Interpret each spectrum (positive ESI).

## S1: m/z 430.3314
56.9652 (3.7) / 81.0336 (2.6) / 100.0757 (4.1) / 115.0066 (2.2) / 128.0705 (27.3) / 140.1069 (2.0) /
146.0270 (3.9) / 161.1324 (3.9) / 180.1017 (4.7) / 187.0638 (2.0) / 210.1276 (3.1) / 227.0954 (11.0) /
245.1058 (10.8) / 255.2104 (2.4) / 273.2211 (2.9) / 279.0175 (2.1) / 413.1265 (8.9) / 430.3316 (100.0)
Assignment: Ion formula probably C27H44NO3+. Estimated probability 0.87. RT = 254 s.
Peak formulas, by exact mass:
  m/z 81.0336 C5H5O+
  m/z 100.0757 C5H10NO+
  m/z 128.0705 C6H10NO2+
  m/z 140.1069 C8H14NO+
  m/z 161.1324 C12H17+
  m/z 180.1017 C10H14NO2+
  m/z 210.1276 C15H16N+
  m/z 255.2104 C19H27+ (loss of C8H17NO3)
  m/z 273.2211 C19H29O+ (loss of C8H15NO2)
  m/z 430.3316 precursor

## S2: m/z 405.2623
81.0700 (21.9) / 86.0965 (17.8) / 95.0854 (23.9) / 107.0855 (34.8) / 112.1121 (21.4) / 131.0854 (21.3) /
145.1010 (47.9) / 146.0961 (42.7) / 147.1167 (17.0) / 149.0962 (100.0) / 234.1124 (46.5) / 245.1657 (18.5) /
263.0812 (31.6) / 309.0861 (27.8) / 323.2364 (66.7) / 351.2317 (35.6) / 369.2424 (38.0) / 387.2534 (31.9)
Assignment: Precursor loses H2O to 387.2534, 2 H2O to 369.2424, 3 H2O to 351.2317. By mass alone: 149.0962 C10H13O+, 147.1167 C11H15+, 146.0961 C10H12N+, 145.1010 C11H13+, 131.0854 C10H11+, 112.1121 C7H14N+, 107.0855 C8H11+, 95.0854 C7H11+, 86.0965 C5H12N+, 81.0700 C6H9+. Often a marker: 86.0965 (leucine or isoleucine immonium); isomers are possible. RT = 254 s

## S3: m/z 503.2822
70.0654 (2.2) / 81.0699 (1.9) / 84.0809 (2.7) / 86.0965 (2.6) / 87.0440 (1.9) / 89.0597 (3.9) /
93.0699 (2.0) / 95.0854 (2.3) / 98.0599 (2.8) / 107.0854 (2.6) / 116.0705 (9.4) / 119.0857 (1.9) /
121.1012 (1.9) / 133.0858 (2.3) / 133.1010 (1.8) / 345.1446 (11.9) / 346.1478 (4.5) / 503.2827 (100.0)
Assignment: By mass alone: 133.1010 C10H13+, 119.0857 C9H11+, 116.0705 C5H10NO2+, 107.0854 C8H11+, 95.0854 C7H11+, 93.0699 C7H9+, 89.0597 C4H9O2+, 87.0440 C4H7O2+, 86.0965 C5H12N+, 84.0809 C5H10N+, 81.0699 C6H9+, 70.0654 C4H8N+. Often a marker: 89.0597 (polyethylene glycol unit), 86.0965 (leucine or isoleucine immonium), 84.0809 (lysine or pipecolate immonium); isomers are possible. RT = 254 s

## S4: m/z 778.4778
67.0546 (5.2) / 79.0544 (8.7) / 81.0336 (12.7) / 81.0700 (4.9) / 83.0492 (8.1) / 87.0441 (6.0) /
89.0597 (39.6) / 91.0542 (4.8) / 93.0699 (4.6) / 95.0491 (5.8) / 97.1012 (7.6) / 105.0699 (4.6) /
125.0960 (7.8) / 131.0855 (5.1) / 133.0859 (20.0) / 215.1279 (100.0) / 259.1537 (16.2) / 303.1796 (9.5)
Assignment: C35H72NO17+; most likely C35H68O17 as [M+NH4]+. No structure assigned. Estimated probability 0.76. RT = 255 s.
Possible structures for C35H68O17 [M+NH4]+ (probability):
  22% O=C(O)CCCCCCCC(=O)OCCOCCOCCOCCOCCOCCOCCOCCOCCOCCOCCOCCOCCO (in silico)
  78% not listed
Peak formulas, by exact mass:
  m/z 67.0546 C5H7+
  m/z 79.0544 C6H7+
  m/z 81.0336 C5H5O+
  m/z 81.0700 C6H9+
  m/z 83.0492 C5H7O+
  m/z 87.0441 C4H7O2+
  m/z 89.0597 C4H9O2+
  m/z 91.0542 C7H7+
  m/z 93.0699 C7H9+
  m/z 95.0491 C6H7O+
  m/z 97.1012 C7H13+
  m/z 105.0699 C8H9+
  m/z 125.0960 C8H13O+
  m/z 131.0855 C10H11+
  m/z 133.0859 C6H13O3+
  m/z 215.1279 C11H19O4+
  m/z 259.1537 C13H23O5+
  m/z 303.1796 C15H27O6+

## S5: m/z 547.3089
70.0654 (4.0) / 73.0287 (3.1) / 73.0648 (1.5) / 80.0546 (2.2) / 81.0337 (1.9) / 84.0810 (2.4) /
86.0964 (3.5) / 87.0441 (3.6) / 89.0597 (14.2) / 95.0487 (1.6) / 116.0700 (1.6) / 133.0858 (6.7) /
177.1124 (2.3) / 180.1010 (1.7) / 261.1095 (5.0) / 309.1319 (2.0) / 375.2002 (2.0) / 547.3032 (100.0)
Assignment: By mass alone: 116.0700 C5H10NO2+, 89.0597 C4H9O2+, 87.0441 C4H7O2+, 86.0964 C5H12N+, 84.0810 C5H10N+, 81.0337 C5H5O+, 73.0287 C3H5O2+, 70.0654 C4H8N+. Often a marker: 89.0597 (polyethylene glycol unit), 86.0964 (leucine or isoleucine immonium), 84.0810 (lysine or pipecolate immonium); isomers are possible. RT = 255 s

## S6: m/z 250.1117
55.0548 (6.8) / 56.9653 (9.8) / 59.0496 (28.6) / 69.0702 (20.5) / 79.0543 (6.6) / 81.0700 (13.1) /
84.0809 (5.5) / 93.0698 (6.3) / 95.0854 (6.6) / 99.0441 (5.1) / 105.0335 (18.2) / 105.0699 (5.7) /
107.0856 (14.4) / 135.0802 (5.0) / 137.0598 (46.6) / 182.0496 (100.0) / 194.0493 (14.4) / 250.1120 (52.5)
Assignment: Precursor loses C4H8 to 194.0493, C5H8 to 182.0496. By mass alone: 107.0856 C8H11+, 105.0699 C8H9+, 99.0441 C5H7O2+, 95.0854 C7H11+, 93.0698 C7H9+, 84.0809 C5H10N+, 81.0700 C6H9+, 79.0543 C6H7+, 69.0702 C5H9+, 59.0496 C3H7O+, 55.0548 C4H7+. RT = 256 s

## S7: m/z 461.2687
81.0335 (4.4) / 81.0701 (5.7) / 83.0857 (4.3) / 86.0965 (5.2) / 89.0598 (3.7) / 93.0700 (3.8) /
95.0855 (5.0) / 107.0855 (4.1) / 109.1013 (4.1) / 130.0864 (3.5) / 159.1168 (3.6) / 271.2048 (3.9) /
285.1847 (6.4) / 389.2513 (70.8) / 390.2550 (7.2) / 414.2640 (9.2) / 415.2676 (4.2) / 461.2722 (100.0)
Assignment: By mass alone: 159.1168 C12H15+, 109.1013 C8H13+, 107.0855 C8H11+, 95.0855 C7H11+, 93.0700 C7H9+, 89.0598 C4H9O2+, 86.0965 C5H12N+, 83.0857 C6H11+, 81.0701 C6H9+, 81.0335 C5H5O+. RT = 256 s

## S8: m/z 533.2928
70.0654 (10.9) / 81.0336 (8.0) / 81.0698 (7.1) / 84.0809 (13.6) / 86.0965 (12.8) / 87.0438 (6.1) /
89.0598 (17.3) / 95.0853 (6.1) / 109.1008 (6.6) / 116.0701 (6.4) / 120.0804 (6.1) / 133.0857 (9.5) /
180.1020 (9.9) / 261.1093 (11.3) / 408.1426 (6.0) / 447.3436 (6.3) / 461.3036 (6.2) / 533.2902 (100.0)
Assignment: By mass alone: 120.0804 C8H10N+, 116.0701 C5H10NO2+, 109.1008 C8H13+, 95.0853 C7H11+, 89.0598 C4H9O2+, 87.0438 C4H7O2+, 86.0965 C5H12N+, 84.0809 C5H10N+, 81.0698 C6H9+, 81.0336 C5H5O+, 70.0654 C4H8N+. Often a marker: 120.0804 (phenylalanine immonium), 89.0598 (polyethylene glycol unit), 86.0965 (leucine or isoleucine immonium); isomers are possible. RT = 257 s

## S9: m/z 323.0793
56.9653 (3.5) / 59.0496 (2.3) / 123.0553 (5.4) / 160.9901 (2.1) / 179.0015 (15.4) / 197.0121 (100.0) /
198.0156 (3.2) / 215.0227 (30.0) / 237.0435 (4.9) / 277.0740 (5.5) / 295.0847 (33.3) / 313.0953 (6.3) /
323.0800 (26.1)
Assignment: Reads as metal adduct ion. Estimated probability 0.71. RT = 257 s

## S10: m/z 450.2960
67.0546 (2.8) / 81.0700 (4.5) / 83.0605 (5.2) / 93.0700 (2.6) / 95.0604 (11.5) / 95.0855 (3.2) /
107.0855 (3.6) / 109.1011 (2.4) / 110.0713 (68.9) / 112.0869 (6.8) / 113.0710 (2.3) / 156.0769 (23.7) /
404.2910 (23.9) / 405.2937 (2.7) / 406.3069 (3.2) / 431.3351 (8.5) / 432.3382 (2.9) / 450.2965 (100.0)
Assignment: Ion formula probably C24H40N3O5+. Estimated probability 0.58. RT = 258 s.
Peak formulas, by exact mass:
  m/z 67.0546 C5H7+
  m/z 81.0700 C6H9+
  m/z 83.0605 C4H7N2+
  m/z 95.0604 C5H7N2+
  m/z 95.0855 C7H11+
  m/z 107.0855 C8H11+
  m/z 110.0713 C5H8N3+
  m/z 112.0869 C5H10N3+
  m/z 156.0769 C6H10N3O2+
  m/z 404.2910 C23H38N3O3+ (loss of CH2O2)
  m/z 406.3069 C23H40N3O3+ (loss of CO2)
  m/z 450.2965 precursor

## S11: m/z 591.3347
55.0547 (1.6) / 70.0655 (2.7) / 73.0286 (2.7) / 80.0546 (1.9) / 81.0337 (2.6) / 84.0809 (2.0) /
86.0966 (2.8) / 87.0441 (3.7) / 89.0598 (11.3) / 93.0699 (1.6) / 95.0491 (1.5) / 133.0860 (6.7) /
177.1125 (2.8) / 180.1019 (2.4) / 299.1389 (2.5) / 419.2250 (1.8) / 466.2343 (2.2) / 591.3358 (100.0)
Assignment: By mass alone: 133.0860 C6H13O3+, 93.0699 C7H9+, 89.0598 C4H9O2+, 87.0441 C4H7O2+, 86.0966 C5H12N+, 84.0809 C5H10N+, 81.0337 C5H5O+, 73.0286 C3H5O2+, 70.0655 C4H8N+, 55.0547 C4H7+. Often a marker: 133.0860 (polyethylene glycol unit), 89.0598 (polyethylene glycol unit), 86.0966 (leucine or isoleucine immonium); isomers are possible. RT = 259 s

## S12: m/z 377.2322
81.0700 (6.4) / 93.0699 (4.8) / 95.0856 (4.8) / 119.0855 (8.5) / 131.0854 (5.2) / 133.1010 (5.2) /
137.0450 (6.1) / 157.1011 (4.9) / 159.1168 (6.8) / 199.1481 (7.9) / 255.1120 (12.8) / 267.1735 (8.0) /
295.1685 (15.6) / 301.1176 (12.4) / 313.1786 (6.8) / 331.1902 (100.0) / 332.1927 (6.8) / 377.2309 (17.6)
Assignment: C22H33O5+; most likely C22H32O5 as [M+H]+. No structure assigned. Estimated probability 0.87. RT = 259 s.
Peak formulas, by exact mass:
  m/z 81.0700 C6H9+
  m/z 93.0699 C7H9+
  m/z 95.0856 C7H11+
  m/z 119.0855 C9H11+
  m/z 131.0854 C10H11+
  m/z 133.1010 C10H13+
  m/z 137.0450 C4H9O5+
  m/z 157.1011 C12H13+
  m/z 159.1168 C12H15+
  m/z 199.1481 C15H19+ (loss of C7H14O5)
  m/z 267.1735 C19H23O+ (loss of C3H10O4)
  m/z 295.1685 C20H23O2+ (loss of C2H10O3)
  m/z 313.1786 C20H25O3+ (loss of C2H8O2)
  m/z 331.1902 C20H27O4+ (loss of C2H6O)
  m/z 377.2309 precursor

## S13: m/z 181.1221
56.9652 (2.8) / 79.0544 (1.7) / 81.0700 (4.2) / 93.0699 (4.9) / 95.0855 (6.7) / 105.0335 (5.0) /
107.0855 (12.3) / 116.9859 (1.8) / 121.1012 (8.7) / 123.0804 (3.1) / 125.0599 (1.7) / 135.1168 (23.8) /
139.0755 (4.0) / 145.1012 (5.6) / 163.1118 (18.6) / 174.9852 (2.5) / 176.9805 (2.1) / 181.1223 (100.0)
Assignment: Likely Dihydroactinidiolide, CC1(C)CCCC2(C)OC(=O)C=C12 (C11H16O2, [M+H]+). Estimated probability 0.82. RT = 260 s.
Possible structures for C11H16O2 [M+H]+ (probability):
  82% Dihydroactinidiolide, CC1(C)CCCC2(C)OC(=O)C=C12
  18% not listed
Peak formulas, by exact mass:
  m/z 79.0544 C6H7+ (loss of C5H10O2)
  m/z 81.0700 C6H9+ (loss of C5H8O2)
  m/z 93.0699 C7H9+ (loss of C4H8O2)
  m/z 95.0855 C7H11+ (loss of C4H6O2)
  m/z 107.0855 C8H11+ (loss of C3H6O2)
  m/z 123.0804 C8H11O+ (loss of C3H6O)
  m/z 125.0599 C7H9O2+ (loss of C4H8)
  m/z 135.1168 C10H15+ (loss of CH2O2)
  m/z 139.0755 C8H11O2+ (loss of C3H6)
  m/z 145.1012 C11H13+ (loss of 2 H2O)
  m/z 163.1118 C11H15O+ (loss of H2O)
  m/z 181.1223 precursor

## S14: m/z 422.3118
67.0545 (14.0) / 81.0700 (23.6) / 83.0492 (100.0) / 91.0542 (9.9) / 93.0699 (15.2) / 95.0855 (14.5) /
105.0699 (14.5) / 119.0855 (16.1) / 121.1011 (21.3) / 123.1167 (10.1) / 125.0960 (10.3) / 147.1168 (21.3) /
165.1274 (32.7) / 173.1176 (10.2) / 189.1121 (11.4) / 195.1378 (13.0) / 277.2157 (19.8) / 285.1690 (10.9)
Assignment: Probably MG 18:1;O3, C21H40O7, as [M+NH4]+. This scan alone may not settle the call. Estimated probability 0.74. RT = 260 s.
Peak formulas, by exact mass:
  m/z 67.0545 C5H7+
  m/z 81.0700 C6H9+
  m/z 83.0492 C5H7O+
  m/z 91.0542 C7H7+
  m/z 93.0699 C7H9+
  m/z 95.0855 C7H11+
  m/z 105.0699 C8H9+
  m/z 119.0855 C9H11+
  m/z 123.1167 C9H15+
  m/z 125.0960 C8H13O+
  m/z 147.1168 C11H15+
  m/z 165.1274 C11H17O+
  m/z 173.1176 C9H17O3+
  m/z 189.1121 C9H17O4+
  m/z 195.1378 C12H19O2+
  m/z 277.2157 C18H29O2+ (loss of C3H15NO5)

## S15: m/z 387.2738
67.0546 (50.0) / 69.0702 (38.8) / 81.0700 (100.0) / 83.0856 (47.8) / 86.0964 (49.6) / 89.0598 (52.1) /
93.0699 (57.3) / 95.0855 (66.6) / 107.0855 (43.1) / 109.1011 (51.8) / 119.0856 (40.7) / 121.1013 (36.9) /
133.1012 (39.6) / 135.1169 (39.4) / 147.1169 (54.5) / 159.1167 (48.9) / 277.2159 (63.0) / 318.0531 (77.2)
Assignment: By mass alone: 159.1167 C12H15+, 147.1169 C11H15+, 135.1169 C10H15+, 133.1012 C10H13+, 119.0856 C9H11+, 109.1011 C8H13+, 107.0855 C8H11+, 95.0855 C7H11+, 93.0699 C7H9+, 89.0598 C4H9O2+, 86.0964 C5H12N+, 83.0856 C6H11+, 81.0700 C6H9+, 69.0702 C5H9+, 67.0546 C5H7+. Often a marker: 89.0598 (polyethylene glycol unit), 86.0964 (leucine or isoleucine immonium); isomers are possible. RT = 261 s

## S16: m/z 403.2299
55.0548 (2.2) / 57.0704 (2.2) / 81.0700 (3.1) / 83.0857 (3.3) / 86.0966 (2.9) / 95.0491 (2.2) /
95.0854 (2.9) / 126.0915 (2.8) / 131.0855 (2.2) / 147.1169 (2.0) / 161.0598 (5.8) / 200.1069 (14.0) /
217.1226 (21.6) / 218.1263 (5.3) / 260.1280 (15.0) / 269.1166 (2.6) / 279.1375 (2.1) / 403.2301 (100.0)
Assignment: By mass alone: 147.1169 C11H15+, 131.0855 C10H11+, 126.0915 C7H12NO+, 95.0854 C7H11+, 86.0966 C5H12N+, 83.0857 C6H11+, 81.0700 C6H9+, 57.0704 C4H9+, 55.0548 C4H7+. RT = 261 s

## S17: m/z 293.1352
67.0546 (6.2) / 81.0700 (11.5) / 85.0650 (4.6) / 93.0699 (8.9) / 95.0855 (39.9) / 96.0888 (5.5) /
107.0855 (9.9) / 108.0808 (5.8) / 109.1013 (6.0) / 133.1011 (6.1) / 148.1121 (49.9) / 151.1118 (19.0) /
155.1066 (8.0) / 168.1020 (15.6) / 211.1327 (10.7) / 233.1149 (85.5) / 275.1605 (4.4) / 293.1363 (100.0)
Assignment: Ion formula probably C14H22NaO5+. Estimated probability 0.69. RT = 262 s.
Peak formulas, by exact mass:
  m/z 67.0546 C5H7+
  m/z 81.0700 C6H9+
  m/z 85.0650 C5H9O+
  m/z 93.0699 C7H9+
  m/z 95.0855 C7H11+ (loss of C7H11NaO5)
  m/z 107.0855 C8H11+ (loss of C6H11NaO5)
  m/z 109.1013 C8H13+ (loss of C6H9NaO5)
  m/z 133.1011 C10H13+ (loss of C4H9NaO5)
  m/z 151.1118 C10H15O+ (loss of C4H7NaO4)
  m/z 155.1066 C9H15O2+ (loss of C5H7NaO3)
  m/z 211.1327 C12H19O3+ (loss of C2H3NaO2)
  m/z 233.1149 C12H18NaO3+ (loss of C2H4O2)
  m/z 293.1363 precursor

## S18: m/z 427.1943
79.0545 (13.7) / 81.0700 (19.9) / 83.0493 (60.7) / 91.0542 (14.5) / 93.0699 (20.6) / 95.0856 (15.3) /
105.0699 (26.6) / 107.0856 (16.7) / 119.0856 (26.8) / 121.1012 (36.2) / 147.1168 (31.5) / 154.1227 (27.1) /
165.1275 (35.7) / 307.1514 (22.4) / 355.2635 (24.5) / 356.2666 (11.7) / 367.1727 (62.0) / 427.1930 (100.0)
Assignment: Precursor loses C2H4O2 to 367.1727. By mass alone: 165.1275 C11H17O+, 154.1227 C9H16NO+, 147.1168 C11H15+, 119.0856 C9H11+, 107.0856 C8H11+, 105.0699 C8H9+, 95.0856 C7H11+, 93.0699 C7H9+, 91.0542 C7H7+, 83.0493 C5H7O+, 81.0700 C6H9+, 79.0545 C6H7+. Often a marker: 91.0542 (benzyl or tropylium); isomers are possible. RT = 263 s

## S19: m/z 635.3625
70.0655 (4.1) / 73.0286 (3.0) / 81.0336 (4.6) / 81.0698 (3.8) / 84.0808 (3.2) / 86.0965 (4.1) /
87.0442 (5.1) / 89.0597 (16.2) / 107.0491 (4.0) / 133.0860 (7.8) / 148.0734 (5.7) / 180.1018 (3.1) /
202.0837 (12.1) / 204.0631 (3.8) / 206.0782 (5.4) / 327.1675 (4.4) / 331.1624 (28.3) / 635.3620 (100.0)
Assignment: By mass alone: 133.0860 C6H13O3+, 89.0597 C4H9O2+, 87.0442 C4H7O2+, 86.0965 C5H12N+, 84.0808 C5H10N+, 81.0698 C6H9+, 81.0336 C5H5O+, 73.0286 C3H5O2+, 70.0655 C4H8N+. Often a marker: 133.0860 (polyethylene glycol unit), 89.0597 (polyethylene glycol unit); isomers are possible. RT = 263 s

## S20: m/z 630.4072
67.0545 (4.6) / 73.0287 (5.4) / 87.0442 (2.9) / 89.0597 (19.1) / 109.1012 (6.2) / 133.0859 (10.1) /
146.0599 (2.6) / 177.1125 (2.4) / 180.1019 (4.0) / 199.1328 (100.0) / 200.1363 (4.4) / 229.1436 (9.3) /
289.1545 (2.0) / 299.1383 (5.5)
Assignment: Ion formula probably C29H60NO13+. Estimated probability 0.54. RT = 263 s.
Peak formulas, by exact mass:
  m/z 67.0545 C5H7+
  m/z 73.0287 C3H5O2+
  m/z 89.0597 C4H9O2+
  m/z 109.1012 C8H13+
  m/z 133.0859 C6H13O3+
  m/z 199.1328 C11H19O3+
  m/z 229.1436 C12H21O4+

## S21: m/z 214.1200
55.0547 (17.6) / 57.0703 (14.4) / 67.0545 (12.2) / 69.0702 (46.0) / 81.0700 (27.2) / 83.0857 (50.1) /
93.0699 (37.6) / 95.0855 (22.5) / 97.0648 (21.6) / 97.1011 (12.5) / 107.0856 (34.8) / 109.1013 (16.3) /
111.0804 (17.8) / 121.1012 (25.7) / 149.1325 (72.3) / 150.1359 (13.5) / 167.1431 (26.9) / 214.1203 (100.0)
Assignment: [M+Na]+ of C12H17NO; best candidate, uncertain: DEET, CCN(CC)C(=O)c1cccc(C)c1. This ion alone may not settle the call. Estimated probability 0.68. RT = 263 s.
Peak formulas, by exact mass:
  m/z 55.0547 C4H7+ (loss of C8H10NNaO)
  m/z 57.0703 C4H9+ (loss of C8H8NNaO)
  m/z 67.0545 C5H7+ (loss of C7H10NNaO)
  m/z 69.0702 C5H9+ (loss of C7H8NNaO)
  m/z 81.0700 C6H9+ (loss of C6H8NNaO)
  m/z 83.0857 C6H11+ (loss of C6H6NNaO)
  m/z 93.0699 C7H9+ (loss of C5H8NNaO)
  m/z 95.0855 C7H11+ (loss of C5H6NNaO)
  m/z 97.0648 C6H9O+ (loss of C6H8NNa)
  m/z 97.1011 C7H13+ (loss of C5H4NNaO)
  m/z 107.0856 C8H11+ (loss of C4H6NNaO)
  m/z 109.1013 C8H13+ (loss of C4H4NNaO)
  m/z 111.0804 C7H11O+ (loss of C5H6NNa)
  m/z 149.1325 C11H17+ (loss of CNNaO)
  m/z 214.1203 precursor

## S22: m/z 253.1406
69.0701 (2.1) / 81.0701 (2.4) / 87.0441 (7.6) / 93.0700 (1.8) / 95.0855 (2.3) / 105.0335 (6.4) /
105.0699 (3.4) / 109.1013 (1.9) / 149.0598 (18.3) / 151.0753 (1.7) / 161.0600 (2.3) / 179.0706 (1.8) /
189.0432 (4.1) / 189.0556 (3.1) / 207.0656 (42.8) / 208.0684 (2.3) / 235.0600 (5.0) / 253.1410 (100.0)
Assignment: Composition C12H22NaO4+; not identified further. This ion alone may not settle the call. RT = 264 s

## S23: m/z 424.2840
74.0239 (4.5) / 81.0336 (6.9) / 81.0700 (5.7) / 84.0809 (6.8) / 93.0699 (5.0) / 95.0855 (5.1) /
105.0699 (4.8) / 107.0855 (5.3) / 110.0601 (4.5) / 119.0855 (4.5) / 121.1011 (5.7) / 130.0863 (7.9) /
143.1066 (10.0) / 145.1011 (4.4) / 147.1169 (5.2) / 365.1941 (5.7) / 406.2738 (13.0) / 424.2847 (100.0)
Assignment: Ion formula probably C27H38NO3+. Estimated probability 0.61. RT = 265 s.
Peak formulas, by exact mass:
  m/z 74.0239 C2H4NO2+
  m/z 81.0336 C5H5O+
  m/z 81.0700 C6H9+
  m/z 84.0809 C5H10N+
  m/z 93.0699 C7H9+
  m/z 95.0855 C7H11+
  m/z 105.0699 C8H9+
  m/z 107.0855 C8H11+
  m/z 110.0601 C6H8NO+
  m/z 119.0855 C9H11+
  m/z 130.0863 C6H12NO2+
  m/z 143.1066 C8H15O2+
  m/z 145.1011 C11H13+
  m/z 147.1169 C11H15+
  m/z 406.2738 C27H36NO2+ (loss of H2O)
  m/z 424.2847 precursor

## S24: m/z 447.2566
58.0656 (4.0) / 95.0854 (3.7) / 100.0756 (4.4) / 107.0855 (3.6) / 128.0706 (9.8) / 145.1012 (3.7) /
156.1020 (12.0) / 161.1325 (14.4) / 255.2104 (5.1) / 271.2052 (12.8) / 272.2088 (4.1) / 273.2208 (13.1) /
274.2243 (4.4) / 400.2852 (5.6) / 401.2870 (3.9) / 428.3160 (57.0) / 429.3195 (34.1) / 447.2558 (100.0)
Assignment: Ion formula probably C20H40NaO9+. This ion alone may not settle the call. RT = 265 s

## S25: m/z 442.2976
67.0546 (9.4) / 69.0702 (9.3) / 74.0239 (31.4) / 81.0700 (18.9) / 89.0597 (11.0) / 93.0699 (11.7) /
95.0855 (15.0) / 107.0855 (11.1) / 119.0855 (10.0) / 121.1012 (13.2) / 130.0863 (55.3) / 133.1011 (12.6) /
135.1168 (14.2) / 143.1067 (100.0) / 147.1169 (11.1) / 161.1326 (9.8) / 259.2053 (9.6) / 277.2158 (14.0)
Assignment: Candidate ion formulas, none certain: C24H44NO4S+, score 0.66. If C24H44NO4S+: assigned ions: 277.2158 C18H29O2+, 259.2053 C18H27O+, 161.1326 C12H17+, 147.1169 C11H15+, 143.1067 C8H15O2+, 135.1168 C10H15+, 133.1011 C10H13+, 130.0863 C6H12NO2+, 119.0855 C9H11+, 107.0855 C8H11+, 95.0855 C7H11+, 93.0699 C7H9+, 81.0700 C6H9+, 74.0239 C2H4NO2+, 69.0702 C5H9+, 67.0546 C5H7+. RT = 266 s

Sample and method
Sample origin: Homo sapiens
Instrument: Q Exactive
Study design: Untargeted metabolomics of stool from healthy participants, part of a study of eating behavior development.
Clinical group: healthy
Extract: ethanol-water (9:1)
Method: C18 RP-UHPLC, Q Exactive, positive mode
Material: stool
Project: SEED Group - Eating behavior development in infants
